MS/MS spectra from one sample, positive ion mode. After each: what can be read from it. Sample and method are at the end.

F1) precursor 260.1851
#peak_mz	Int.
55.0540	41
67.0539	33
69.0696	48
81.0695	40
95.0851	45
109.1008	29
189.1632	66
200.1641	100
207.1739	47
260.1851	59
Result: Tentative composition C13H26NO4+. The spectrum may be mixed. It comes off at 4.7 min. Energy setting: 35.
Peak formulas, by exact mass: 260.1851 = C13H26NO4+ (precursor) | 200.1641 = C11H22NO2+ (loss of C2H4O2) | 109.1008 = C8H13+ | 95.0851 = C7H11+ | 81.0695 = C6H9+ | 69.0696 = C5H9+ | 67.0539 = C5H7+ | 55.0540 = C4H7+

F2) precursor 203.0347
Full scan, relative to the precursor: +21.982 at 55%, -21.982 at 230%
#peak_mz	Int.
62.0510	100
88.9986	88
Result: Ion formula C6H12NaO4S+; adduct and structure open. This ion alone may not settle the call. It comes off at 4.7 min. Energy setting: 35.

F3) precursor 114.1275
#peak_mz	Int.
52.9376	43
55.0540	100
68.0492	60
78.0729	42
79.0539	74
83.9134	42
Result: Ion formula C7H16N+; adduct and structure open. May be an in-source fragment. The spectrum may be mixed. It comes off at 4.8 min. Energy setting: 35.

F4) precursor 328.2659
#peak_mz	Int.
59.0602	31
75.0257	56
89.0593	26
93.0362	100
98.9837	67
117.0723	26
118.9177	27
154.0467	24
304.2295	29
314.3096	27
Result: Not annotated. The spectrum may be mixed. It comes off at 4.8 min. Energy setting: 35.

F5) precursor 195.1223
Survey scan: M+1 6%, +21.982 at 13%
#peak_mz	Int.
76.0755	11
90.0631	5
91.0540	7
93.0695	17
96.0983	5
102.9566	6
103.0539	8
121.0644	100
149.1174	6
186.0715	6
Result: Unassigned. It comes off at 4.9 min. Energy setting: 35.

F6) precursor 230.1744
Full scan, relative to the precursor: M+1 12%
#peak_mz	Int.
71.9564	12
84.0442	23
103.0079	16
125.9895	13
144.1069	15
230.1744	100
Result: Ion formula C12H24NO3+; adduct and structure open. It comes off at 5.2 min. Energy setting: 35.

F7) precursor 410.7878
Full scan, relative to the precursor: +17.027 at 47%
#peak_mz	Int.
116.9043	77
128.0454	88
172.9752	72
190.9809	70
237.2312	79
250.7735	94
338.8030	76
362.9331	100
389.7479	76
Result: Reads as inorganic or metal-containing ion. It comes off at 5.3 min. Energy setting: 35.

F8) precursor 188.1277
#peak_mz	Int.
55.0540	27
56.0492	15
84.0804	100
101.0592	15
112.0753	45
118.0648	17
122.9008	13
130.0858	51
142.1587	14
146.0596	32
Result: C9H18NO3+; most likely C9H17NO3 as [M+H]+. No structure assigned. It comes off at 5.4 min. Energy setting: 35.
Peak formulas, by exact mass: 130.0858 = C6H12NO2+ (loss of C3H6O) | 118.0648 = C8H8N+ (loss of CH10O3) | 112.0753 = C6H10NO+ (loss of C3H8O2) | 101.0592 = C5H9O2+ (loss of C4H9NO) | 84.0804 = C5H10N+ | 56.0492 = C3H6N+ | 55.0540 = C4H7+

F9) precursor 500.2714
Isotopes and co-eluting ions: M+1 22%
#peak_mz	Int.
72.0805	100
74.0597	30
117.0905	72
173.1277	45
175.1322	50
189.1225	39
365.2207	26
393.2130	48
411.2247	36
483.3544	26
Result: Not annotated. It comes off at 5.5 min. Energy setting: 35.

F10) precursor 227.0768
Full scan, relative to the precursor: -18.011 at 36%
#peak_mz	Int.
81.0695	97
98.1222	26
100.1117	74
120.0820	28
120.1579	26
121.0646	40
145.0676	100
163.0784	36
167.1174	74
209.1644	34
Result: Unassigned. It comes off at 5.6 min. Energy setting: 35.

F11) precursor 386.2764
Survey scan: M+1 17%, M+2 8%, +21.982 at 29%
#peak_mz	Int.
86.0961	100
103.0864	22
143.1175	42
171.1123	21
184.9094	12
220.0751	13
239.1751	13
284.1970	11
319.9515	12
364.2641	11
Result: Unassigned. It comes off at 5.7 min. Energy setting: 35.

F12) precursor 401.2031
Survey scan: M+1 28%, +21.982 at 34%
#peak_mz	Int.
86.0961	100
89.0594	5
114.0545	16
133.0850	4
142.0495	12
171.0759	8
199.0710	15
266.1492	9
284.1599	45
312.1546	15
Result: Ranked ion formulas (unconfirmed): C17H29N4O7+ (96% of fragment height). It comes off at 5.8 min. Energy setting: 35.

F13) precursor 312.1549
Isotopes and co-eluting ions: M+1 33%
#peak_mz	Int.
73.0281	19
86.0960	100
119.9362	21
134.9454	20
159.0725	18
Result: Tentative composition C14H22N3O5+. It comes off at 5.8 min. Energy setting: 35.
Peak formulas, by exact mass: 86.0960 = C5H12N+ | 73.0281 = C3H5O2+

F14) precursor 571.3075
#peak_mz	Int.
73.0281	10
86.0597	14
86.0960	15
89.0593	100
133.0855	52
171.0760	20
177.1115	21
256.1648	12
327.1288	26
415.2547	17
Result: Unassigned. The spectrum may be mixed. It comes off at 5.8 min. Energy setting: 35.

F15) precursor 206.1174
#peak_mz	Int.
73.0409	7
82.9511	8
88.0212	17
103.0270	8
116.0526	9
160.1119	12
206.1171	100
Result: Ion formula C12H16NO2+; adduct and structure open. This scan alone may not settle the call. It comes off at 5.8 min. Energy setting: 35.

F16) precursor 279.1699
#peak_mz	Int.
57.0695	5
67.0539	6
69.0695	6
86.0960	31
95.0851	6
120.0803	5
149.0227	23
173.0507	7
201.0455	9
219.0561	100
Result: C15H23N2O3+; most likely C15H22N2O3 as [M+H]+. No structure assigned. The spectrum may be mixed. It comes off at 6.0 min. Energy setting: 35.

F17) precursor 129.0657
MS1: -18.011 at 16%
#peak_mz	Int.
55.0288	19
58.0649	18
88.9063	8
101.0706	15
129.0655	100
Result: C5H9N2O2+; most likely C5H8N2O2 as [M+H]+. No structure assigned. It comes off at 6.1 min. Energy setting: 35.
Peak formulas, by exact mass: 129.0655 = C5H9N2O2+ (precursor) | 101.0706 = C4H9N2O+ (loss of CO) | 58.0649 = C3H8N+ (loss of C2HNO2) | 55.0288 = C2H3N2+ (loss of C3H6O2)
Possible structures for C5H8N2O2 [M+H]+ (probability): 5,5-Dimethylhydantoin, CC1(C)NC(=O)NC1=O (0.48) | something else (0.52)

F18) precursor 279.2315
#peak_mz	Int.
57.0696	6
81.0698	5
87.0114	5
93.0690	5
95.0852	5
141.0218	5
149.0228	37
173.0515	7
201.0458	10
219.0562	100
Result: Ion formula C18H31O2+; adduct and structure open. This ion alone may not settle the call. The spectrum may be mixed. It comes off at 6.1 min. Energy setting: 35.

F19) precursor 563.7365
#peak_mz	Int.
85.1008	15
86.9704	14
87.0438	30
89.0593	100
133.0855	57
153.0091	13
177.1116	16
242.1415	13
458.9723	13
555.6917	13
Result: No confident match or formula. The spectrum may be mixed. It comes off at 6.2 min. Energy setting: 35.

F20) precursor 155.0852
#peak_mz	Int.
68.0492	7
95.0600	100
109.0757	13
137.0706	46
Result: Tentative composition C12H11+. Much of the strong signal is not assigned to this ion. The spectrum may be mixed. It comes off at 6.4 min. Energy setting: 35.

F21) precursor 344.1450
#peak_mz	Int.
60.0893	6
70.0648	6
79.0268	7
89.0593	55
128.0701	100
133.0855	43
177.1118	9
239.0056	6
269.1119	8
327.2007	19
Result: Tentative composition C14H22N3O7+. This spectrum alone may not be enough to confirm it. The spectrum may be mixed. It comes off at 6.8 min. Energy setting: 35.
Peak formulas, by exact mass: 269.1119 = C12H17N2O5+ (loss of C2H5NO2) | 177.1118 = C8H17O4+ | 133.0855 = C6H13O3+ | 128.0701 = C6H10NO2+ | 89.0593 = C4H9O2+ | 70.0648 = C4H8N+

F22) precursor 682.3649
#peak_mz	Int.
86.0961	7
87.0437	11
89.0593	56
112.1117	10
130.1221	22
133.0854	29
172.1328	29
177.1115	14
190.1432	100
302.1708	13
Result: Ranked ion formulas (unconfirmed): C31H56NO15+ (81% of fragment height). The spectrum may be mixed. It comes off at 6.9 min. Energy setting: 35.

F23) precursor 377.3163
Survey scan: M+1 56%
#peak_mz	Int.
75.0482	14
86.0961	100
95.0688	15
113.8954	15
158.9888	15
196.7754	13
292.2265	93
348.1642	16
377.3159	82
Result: Ranked ion formulas (unconfirmed): C23H41N2O2+ (46% of fragment height). It comes off at 7.1 min. Energy setting: 35.

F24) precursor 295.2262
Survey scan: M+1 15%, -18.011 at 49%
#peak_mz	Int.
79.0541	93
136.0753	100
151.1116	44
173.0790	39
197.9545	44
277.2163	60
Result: Tentative composition C18H31O3+. It comes off at 7.2 min. Energy setting: 35.

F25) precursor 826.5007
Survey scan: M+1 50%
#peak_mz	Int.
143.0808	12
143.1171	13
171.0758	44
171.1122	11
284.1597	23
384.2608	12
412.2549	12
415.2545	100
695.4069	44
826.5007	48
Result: No confident match or formula. It comes off at 7.3 min. Energy setting: 35.

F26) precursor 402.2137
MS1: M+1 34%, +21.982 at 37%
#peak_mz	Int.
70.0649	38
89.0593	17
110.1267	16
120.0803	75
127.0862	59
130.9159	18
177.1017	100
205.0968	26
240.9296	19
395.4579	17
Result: No annotation. It comes off at 7.3 min. Energy setting: 35.

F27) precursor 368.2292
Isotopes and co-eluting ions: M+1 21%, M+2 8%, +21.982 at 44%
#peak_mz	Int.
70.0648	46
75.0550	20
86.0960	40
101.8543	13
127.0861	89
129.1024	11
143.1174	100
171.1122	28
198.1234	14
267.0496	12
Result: Not annotated. It comes off at 7.3 min. Energy setting: 35.

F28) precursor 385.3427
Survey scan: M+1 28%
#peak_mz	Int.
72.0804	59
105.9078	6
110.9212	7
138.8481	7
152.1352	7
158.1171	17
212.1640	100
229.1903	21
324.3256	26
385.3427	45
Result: Ranked ion formulas (unconfirmed): C22H45N2O3+ (75% of fragment height). It comes off at 7.3 min. Energy setting: 35.

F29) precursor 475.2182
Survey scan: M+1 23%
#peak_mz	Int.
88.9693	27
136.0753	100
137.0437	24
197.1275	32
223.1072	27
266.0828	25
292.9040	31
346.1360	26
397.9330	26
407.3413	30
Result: Tentative composition C23H31N4O7+. It comes off at 7.4 min. Energy setting: 35.
Peak formulas, by exact mass: 223.1072 = C11H15N2O3+ | 197.1275 = C10H17N2O2+ | 137.0437 = C4H9O5+ | 136.0753 = C8H10NO+

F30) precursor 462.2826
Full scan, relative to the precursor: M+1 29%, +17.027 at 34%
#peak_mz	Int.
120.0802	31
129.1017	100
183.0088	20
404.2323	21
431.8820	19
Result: No annotation. It comes off at 7.4 min. Energy setting: 35.

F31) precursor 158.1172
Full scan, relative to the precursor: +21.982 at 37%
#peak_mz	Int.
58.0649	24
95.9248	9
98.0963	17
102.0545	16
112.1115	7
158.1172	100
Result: C8H16NO2+; most likely C8H15NO2 as [M+H]+. No structure assigned. It comes off at 7.5 min. Energy setting: 35.
Peak formulas, by exact mass: 158.1172 = C8H16NO2+ (precursor) | 112.1115 = C7H14N+ (loss of CH2O2) | 102.0545 = C4H8NO2+ (loss of C4H8) | 98.0963 = C6H12N+ (loss of C2H4O2) | 58.0649 = C3H8N+

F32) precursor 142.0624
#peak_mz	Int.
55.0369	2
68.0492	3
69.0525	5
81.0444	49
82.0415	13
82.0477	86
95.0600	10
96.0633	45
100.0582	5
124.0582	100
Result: Unknown. The spectrum may be mixed. It comes off at 7.5 min. Energy setting: 35.

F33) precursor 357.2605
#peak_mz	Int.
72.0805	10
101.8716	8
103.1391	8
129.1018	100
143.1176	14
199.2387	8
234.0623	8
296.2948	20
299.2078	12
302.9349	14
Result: Unknown. It comes off at 7.5 min. Energy setting: 35.

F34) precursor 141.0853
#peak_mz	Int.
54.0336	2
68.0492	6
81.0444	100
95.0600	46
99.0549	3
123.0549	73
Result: Tentative composition C6H10N3O+. What was isolated is the M+1 isotope of that ion. The spectrum may be mixed. It comes off at 7.5 min. Energy setting: 35.

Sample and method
Sample origin: Homo sapiens
Mass spectrometer: Obitrap ID-X Tribrid
Time: 872 days post-mortem
Method: HILIC, positive ESI, metabolomics
Material: tibial bone
Clinical group: deceased body donor
Decomposition stage: Skeletonised
Title: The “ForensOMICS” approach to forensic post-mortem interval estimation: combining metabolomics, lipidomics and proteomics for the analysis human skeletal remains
